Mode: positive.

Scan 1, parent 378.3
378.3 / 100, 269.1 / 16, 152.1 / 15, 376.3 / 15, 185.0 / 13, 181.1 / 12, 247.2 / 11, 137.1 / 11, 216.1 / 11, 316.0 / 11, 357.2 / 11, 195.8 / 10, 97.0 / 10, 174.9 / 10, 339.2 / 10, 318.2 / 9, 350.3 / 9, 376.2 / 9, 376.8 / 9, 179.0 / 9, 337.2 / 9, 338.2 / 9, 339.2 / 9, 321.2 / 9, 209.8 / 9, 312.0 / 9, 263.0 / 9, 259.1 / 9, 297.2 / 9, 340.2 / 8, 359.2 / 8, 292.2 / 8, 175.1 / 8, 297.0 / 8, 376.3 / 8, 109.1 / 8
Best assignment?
Best ion formula, uncertain: C22H45NNaO2+. This ion alone may not settle the call. Eluted at 422 s.

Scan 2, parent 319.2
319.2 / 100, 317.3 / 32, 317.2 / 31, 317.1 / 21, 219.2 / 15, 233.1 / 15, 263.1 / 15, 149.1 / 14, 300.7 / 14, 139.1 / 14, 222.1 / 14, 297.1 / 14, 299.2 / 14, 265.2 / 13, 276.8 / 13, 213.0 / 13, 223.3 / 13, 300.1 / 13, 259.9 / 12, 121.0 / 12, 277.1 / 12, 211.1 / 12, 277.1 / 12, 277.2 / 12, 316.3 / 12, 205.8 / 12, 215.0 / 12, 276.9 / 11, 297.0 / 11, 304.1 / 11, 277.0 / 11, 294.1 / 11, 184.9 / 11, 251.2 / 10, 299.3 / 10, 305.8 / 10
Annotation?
Best ion formula, uncertain: C20H31O3+. This scan alone may not settle the call. Eluted at 332 s.

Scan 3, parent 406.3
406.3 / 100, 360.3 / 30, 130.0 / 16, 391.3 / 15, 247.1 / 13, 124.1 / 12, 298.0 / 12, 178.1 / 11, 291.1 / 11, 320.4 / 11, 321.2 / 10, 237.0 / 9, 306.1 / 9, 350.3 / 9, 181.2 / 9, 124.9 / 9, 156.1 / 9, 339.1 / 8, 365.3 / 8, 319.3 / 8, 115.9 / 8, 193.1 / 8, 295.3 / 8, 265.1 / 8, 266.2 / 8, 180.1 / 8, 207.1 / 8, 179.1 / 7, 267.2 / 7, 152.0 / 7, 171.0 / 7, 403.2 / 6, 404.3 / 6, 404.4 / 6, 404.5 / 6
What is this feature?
Best ion formula, uncertain: C25H44NO3+. This scan alone may not settle the call. Eluted at 558 s.

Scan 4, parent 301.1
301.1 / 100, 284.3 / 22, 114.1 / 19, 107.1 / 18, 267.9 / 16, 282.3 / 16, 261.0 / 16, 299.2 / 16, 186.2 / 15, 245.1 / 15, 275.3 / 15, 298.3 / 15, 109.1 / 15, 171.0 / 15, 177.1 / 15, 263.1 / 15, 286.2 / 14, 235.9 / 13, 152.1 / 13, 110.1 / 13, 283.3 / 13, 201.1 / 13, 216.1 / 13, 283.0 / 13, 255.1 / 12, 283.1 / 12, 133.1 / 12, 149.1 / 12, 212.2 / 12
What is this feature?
Best ion formula, uncertain: C16H22NaO4+. This ion alone may not settle the call. Eluted at 347 s.

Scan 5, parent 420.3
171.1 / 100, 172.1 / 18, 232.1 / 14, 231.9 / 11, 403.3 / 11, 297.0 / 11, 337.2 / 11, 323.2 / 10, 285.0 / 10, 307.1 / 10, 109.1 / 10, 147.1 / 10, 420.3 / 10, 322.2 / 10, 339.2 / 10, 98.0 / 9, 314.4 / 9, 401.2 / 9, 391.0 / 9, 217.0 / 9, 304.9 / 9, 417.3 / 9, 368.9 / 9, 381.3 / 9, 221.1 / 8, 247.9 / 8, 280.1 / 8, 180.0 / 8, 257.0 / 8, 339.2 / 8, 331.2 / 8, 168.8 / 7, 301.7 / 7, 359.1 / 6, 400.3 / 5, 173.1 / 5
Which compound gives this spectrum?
Best ion formula, uncertain: C22H46NO6+. Eluted at 433 s.

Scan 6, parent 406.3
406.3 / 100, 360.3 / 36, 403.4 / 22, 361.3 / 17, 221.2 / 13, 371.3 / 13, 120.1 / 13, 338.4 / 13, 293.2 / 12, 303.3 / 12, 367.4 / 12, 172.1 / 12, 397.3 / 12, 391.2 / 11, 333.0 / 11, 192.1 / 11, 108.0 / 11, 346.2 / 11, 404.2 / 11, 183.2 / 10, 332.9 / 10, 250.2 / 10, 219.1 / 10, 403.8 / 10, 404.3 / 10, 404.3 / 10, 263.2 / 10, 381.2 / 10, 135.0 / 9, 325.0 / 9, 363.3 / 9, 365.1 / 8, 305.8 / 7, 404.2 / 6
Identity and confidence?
Best ion formula, uncertain: C25H44NO3+. Eluted at 527 s.

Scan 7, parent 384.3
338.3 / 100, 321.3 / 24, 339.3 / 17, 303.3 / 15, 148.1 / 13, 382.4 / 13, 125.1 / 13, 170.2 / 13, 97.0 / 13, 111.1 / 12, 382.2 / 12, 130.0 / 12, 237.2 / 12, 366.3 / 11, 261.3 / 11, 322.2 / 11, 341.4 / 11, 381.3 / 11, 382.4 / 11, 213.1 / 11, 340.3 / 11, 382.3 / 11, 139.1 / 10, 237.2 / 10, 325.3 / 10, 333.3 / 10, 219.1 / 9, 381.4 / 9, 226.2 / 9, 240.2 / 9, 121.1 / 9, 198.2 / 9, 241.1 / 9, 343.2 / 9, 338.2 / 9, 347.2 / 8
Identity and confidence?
Best ion formula, uncertain: C23H46NO3+. This scan alone may not settle the call. Eluted at 523 s.

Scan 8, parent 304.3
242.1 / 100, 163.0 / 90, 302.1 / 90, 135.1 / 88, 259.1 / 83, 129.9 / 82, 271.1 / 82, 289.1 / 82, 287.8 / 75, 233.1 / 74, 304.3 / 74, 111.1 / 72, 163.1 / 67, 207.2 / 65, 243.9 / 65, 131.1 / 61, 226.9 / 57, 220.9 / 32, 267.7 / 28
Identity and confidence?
Best ion formula, uncertain: C18H35NNaO+. This ion alone may not settle the call. Eluted at 427 s.

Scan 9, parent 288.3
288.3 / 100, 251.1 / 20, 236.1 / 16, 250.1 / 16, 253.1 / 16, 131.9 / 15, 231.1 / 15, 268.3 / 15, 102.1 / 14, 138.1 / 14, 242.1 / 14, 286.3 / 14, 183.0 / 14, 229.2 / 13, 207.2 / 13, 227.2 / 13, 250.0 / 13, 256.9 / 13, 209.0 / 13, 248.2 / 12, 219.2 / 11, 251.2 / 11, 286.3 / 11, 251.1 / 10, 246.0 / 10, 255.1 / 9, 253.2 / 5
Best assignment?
Best ion formula, uncertain: C17H38NO2+. This scan alone may not settle the call. Eluted at 270 s.

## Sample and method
Study organism: Homo sapiens
Acquired on: maXis
Project: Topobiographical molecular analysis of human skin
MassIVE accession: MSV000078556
